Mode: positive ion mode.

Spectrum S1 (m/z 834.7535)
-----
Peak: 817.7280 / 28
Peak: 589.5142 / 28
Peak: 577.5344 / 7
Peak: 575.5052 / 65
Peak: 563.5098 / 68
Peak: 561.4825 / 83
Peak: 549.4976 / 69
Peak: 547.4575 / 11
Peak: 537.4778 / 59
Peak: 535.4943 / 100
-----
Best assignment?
The ion is C52H100NO6+. Elutes at 1640 s.

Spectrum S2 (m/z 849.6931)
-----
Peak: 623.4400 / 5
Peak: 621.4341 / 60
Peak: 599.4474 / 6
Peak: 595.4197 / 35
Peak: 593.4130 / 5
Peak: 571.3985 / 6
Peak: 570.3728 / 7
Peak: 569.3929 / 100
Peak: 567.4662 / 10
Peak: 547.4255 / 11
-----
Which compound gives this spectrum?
The ion is C53H94NaO6+. A better scan would help confirm this. Much of the strong signal is not assigned to this ion. Elutes at 1601 s.

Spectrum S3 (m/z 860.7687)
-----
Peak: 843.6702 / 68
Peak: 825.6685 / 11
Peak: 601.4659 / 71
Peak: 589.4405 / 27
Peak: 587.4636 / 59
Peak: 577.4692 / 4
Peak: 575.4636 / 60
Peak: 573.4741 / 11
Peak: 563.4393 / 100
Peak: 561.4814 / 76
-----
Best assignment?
Tentative composition C54H102NO6+. Much of the strong signal is not assigned to this ion. Elutes at 1642 s.

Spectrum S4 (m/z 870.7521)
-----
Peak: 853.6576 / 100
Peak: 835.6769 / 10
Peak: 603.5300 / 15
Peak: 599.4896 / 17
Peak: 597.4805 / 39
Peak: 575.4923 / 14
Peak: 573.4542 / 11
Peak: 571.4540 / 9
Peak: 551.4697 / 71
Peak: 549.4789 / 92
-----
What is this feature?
The ion is C55H100NO6+. Elutes at 1627 s.

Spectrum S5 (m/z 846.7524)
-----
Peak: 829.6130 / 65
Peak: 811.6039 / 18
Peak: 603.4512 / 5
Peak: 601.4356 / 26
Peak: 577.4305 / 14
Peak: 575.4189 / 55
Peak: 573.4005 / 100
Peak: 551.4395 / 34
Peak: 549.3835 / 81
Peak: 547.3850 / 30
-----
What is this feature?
The ion is C53H100NO6+. A better scan would help confirm this. Much of the strong signal is not assigned to this ion. Elutes at 1638 s.

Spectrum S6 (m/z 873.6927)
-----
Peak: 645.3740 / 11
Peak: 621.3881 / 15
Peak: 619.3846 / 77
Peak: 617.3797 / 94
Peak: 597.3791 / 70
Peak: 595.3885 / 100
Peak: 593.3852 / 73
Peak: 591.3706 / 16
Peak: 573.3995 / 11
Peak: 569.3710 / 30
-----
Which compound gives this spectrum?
The ion is C55H94NaO6+. A better scan would help confirm this. Elutes at 1587 s.

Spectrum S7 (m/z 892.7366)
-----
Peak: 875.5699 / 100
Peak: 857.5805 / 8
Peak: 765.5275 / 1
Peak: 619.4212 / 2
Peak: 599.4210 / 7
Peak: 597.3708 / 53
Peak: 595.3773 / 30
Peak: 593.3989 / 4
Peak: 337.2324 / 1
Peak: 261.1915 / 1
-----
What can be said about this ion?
Tentative composition C57H98NO6+. A better scan would help confirm this. Much of the strong signal is not assigned to this ion. Elutes at 1554 s.

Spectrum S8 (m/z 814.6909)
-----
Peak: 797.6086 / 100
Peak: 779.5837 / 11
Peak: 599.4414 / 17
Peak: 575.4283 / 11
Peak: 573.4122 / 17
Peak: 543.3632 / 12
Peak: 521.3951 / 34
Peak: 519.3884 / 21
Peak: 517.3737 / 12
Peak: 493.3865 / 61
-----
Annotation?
Tentative composition C51H92NO6+. Much of the strong signal is not assigned to this ion. Elutes at 1549 s.

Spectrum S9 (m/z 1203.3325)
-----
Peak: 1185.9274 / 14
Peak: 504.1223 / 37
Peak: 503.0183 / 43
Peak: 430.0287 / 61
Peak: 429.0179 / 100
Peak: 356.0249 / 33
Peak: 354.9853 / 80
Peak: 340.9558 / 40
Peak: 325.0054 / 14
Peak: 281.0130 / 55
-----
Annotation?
Likely siloxane background ion. A better scan would help confirm this. (p = 0.93). Elutes at 1544 s.

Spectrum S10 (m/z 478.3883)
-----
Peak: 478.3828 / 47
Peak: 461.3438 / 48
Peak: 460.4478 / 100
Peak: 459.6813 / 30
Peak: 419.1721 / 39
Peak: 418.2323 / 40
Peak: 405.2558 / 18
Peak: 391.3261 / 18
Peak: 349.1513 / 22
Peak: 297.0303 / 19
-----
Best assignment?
Tentative composition C29H52NO4+. Much of the strong signal is not assigned to this ion. Elutes at 1537 s.

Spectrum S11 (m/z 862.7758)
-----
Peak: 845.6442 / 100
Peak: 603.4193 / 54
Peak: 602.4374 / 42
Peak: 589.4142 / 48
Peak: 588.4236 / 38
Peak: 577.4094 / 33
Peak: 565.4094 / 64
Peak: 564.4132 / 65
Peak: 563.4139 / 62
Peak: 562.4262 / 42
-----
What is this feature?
Tentative composition C54H102NO6+. What was isolated is the M+2 isotope of that ion. Elutes at 1644 s.

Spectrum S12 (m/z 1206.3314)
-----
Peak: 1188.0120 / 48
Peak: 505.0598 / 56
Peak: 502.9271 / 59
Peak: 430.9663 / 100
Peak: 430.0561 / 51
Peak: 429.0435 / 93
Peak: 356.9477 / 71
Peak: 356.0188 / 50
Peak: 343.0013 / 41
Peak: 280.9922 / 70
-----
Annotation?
Likely siloxane background ion. A better scan would help confirm this. (p = 0.93). Elutes at 1549 s.

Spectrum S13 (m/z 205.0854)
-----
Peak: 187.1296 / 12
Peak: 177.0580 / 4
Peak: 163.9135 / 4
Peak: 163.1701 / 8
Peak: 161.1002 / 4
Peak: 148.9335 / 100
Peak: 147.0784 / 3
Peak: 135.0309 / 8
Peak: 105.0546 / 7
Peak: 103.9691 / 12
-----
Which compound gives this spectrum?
Tentative composition C12H13O3+. A better scan would help confirm this. Much of the strong signal is not assigned to this ion. Elutes at 1540 s.

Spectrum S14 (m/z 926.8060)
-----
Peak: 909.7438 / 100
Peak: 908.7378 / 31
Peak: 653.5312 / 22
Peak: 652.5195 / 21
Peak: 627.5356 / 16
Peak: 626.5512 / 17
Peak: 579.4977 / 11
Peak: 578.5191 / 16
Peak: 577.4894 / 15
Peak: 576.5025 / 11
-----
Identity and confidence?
The ion is C59H106NO6+. What was isolated is the M+2 isotope of that ion. Elutes at 1646 s.

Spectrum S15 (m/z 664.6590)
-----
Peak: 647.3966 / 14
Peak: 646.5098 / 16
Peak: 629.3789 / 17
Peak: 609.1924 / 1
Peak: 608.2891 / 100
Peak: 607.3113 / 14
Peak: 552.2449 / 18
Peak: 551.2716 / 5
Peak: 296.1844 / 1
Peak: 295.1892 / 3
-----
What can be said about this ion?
The ion is C43H86NO3+. A better scan would help confirm this. Much of the strong signal is not assigned to this ion. Elutes at 1541 s.

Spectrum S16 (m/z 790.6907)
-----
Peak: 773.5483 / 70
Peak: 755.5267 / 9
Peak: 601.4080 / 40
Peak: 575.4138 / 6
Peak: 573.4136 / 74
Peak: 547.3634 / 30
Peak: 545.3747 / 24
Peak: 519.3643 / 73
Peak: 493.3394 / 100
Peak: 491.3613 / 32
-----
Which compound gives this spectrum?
Tentative composition C49H92NO6+. A better scan would help confirm this. Much of the strong signal is not assigned to this ion. Elutes at 1558 s.

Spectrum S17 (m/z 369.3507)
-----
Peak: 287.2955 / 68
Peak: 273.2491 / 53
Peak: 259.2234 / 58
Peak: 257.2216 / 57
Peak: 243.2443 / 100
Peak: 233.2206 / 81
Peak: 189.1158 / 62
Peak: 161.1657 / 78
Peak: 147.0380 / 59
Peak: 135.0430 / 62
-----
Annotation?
Tentative composition C27H45+. A better scan would help confirm this. Much of the strong signal is not assigned to this ion. Elutes at 1541 s.

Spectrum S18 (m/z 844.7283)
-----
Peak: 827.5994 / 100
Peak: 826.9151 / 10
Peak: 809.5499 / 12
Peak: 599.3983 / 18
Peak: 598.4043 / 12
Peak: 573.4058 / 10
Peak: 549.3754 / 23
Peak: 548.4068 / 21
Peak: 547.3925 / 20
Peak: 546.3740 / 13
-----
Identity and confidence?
Tentative composition C53H96NO6+. What was isolated is the M+2 isotope of that ion. Elutes at 1576 s.

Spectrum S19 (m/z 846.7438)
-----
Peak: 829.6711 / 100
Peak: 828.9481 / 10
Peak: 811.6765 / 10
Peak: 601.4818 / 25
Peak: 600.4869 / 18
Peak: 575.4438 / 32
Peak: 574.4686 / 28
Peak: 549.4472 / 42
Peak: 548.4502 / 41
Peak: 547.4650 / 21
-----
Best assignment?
The ion is C53H98NO6+. What was isolated is the M+2 isotope of that ion. Elutes at 1599 s.

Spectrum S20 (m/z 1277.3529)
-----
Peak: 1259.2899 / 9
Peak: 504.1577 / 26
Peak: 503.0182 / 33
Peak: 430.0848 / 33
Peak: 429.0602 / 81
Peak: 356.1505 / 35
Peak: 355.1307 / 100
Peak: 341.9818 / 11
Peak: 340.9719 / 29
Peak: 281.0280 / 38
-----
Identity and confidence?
Likely siloxane background ion. A better scan would help confirm this. (p = 0.93). Elutes at 1565 s.

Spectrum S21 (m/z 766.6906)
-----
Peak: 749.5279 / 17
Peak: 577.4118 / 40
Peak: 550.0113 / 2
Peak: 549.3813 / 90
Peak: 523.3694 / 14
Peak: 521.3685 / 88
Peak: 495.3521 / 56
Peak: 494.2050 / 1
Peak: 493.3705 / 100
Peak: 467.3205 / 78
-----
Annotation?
Tentative composition C47H92NO6+. Much of the strong signal is not assigned to this ion. Elutes at 1589 s.

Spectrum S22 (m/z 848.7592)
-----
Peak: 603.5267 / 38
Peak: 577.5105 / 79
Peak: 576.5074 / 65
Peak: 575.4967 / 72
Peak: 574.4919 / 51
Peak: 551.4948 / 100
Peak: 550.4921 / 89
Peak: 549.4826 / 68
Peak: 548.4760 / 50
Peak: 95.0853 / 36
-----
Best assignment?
The ion is C53H100NO6+. What was isolated is the M+2 isotope of that ion. Elutes at 1627 s.

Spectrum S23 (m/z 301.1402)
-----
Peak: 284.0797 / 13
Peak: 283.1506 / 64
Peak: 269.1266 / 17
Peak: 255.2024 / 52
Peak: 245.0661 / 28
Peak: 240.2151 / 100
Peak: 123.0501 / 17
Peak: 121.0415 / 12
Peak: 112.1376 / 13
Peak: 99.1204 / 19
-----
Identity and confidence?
Tentative composition C16H22NaO4+. A better scan would help confirm this. Elutes at 1562 s.

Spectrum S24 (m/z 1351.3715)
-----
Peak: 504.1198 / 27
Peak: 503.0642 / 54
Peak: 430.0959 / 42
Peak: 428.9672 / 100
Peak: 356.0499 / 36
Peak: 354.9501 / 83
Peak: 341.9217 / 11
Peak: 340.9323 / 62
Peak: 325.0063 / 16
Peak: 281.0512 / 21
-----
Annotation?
Likely siloxane background ion. A better scan would help confirm this. (p = 0.93). Elutes at 1582 s.

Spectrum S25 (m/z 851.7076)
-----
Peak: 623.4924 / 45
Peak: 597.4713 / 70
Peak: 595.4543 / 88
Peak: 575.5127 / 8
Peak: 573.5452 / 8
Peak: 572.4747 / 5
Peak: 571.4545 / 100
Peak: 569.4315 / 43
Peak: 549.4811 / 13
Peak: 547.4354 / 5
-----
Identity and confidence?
The ion is C53H96NaO6+. A better scan would help confirm this. Much of the strong signal is not assigned to this ion. Elutes at 1630 s.

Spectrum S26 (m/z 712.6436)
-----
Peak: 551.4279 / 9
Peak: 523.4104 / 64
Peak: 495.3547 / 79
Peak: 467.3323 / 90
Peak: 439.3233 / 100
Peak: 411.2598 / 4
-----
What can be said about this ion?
The ion is C43H86NO6+. A better scan would help confirm this. Much of the strong signal is not assigned to this ion. Elutes at 1552 s.

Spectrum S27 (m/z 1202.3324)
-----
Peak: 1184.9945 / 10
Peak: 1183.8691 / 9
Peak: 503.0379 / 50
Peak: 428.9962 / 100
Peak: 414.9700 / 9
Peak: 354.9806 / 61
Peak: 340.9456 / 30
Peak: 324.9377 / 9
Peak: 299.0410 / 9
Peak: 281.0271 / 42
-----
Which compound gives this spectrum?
Likely siloxane background ion. A better scan would help confirm this. (p = 0.93). Elutes at 1545 s.

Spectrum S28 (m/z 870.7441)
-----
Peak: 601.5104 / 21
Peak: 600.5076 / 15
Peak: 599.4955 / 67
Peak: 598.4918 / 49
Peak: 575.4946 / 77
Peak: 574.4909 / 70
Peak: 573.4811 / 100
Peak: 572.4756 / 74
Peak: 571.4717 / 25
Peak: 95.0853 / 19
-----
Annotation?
Tentative composition C55H98NO6+. What was isolated is the M+2 isotope of that ion. Elutes at 1579 s.

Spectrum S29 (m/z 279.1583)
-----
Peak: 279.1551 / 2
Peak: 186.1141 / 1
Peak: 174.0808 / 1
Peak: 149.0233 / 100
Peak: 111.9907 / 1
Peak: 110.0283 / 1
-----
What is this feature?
Likely formula C16H22O4 ([M+H]+, ion C16H23O4+). Class: Benzene and substituted derivatives. (p = 0.79). Elutes at 1532 s.
Candidates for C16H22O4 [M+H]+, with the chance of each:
- Dibutyl phthalate, CCCCOC(=O)c1ccccc1C(=O)OCCCC (0.27)
- Octyl hydrogen phthalate, CCCCCCCCOC(=O)c1ccccc1C(=O)O (0.07)
- Diisobutyl phthalate, CC(C)COC(=O)c1ccccc1C(=O)OCC(C)C (0.06)
- none of these (0.60)
Fragment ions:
- m/z 149.0233 C8H5O3+

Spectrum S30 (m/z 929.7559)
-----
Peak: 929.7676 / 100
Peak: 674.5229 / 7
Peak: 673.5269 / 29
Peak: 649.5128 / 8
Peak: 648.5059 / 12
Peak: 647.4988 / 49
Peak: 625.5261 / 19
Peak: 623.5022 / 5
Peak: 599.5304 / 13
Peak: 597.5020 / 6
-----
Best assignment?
Likely formula C59H102O6 ([M+Na]+, ion C59H102NaO6+). Elutes at 1648 s.

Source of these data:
MS platform: LTQ Velos ETD
Method: LC-MS/MS lipidomics positive mode
Run type: pooled QC
Title: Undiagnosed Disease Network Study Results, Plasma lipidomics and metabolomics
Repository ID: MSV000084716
